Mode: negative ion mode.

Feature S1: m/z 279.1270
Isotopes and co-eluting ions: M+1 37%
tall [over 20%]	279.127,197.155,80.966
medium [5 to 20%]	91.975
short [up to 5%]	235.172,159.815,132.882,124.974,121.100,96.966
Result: No formula scored well. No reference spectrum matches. tR 95 s. Collision energy 27.5.

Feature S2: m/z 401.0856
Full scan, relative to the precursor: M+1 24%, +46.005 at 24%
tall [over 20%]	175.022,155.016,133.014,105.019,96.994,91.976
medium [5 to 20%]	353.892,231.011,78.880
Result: By mass alone: 105.019 C3H5O4-. Formula candidates: C21H18FO5S- 0.22. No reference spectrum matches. tR 181 s. Collision energy 27.5.

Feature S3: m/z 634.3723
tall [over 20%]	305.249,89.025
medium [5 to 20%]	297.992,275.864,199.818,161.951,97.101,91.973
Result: By mass alone: 97.101 C7H13-, 89.025 C3H5O3-. No formula scored well. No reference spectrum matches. The spectrum may be mixed. tR 182 s. Collision energy 27.5.

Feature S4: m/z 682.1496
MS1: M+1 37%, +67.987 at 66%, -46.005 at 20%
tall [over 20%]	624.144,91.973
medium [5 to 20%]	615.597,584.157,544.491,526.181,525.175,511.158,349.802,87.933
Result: Formula candidates: C41H26F2NO5S- 0.17. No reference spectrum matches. tR 223 s. Collision energy 27.5.

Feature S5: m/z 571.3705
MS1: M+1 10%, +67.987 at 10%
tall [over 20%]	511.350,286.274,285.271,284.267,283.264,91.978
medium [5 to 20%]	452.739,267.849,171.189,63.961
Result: Neutral losses: C2H4O2 to 511.350. By mass alone: 171.189 C10H23N2-. No formula scored well. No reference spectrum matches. tR 249 s. Collision energy 27.5.

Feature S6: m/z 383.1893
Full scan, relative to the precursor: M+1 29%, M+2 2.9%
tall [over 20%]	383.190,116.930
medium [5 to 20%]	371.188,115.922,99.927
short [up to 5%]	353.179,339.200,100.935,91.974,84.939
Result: Reads as iron adduct ion (FeC16H38NO3Cl-). tR 354 s. Collision energy 27.5.

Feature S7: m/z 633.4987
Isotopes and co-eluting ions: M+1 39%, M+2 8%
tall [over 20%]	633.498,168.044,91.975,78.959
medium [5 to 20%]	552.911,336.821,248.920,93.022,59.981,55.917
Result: Formula candidates: C34H70N2O6P- 0.10. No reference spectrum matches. tR 370 s. Collision energy 27.5.

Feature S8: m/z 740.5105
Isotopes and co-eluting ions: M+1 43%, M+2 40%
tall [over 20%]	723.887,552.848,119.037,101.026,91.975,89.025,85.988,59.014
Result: Likely the lipid HexCer 32:0;O4 (C38H75NO10, [M+Cl]-). Another ion of the same compound would help confirm this. tR 387 s. Collision energy 27.5.
Peaks: 101.026 C4H5O3-; 89.025 C3H5O3-; 85.988 C2NO3-; 59.014 C2H3O2-

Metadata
Organism: Mus musculus
MS platform: Thermo Q Exactive Orbitrap
Sample: treatment: vehicle; medium: linoleic acid-enriched diet; material: blood plasma; sample source: Plasma; chromatography: Reversed phase; Thermo Acclaim C30 (150 x 2.1mm,3um); diet: LA
Title: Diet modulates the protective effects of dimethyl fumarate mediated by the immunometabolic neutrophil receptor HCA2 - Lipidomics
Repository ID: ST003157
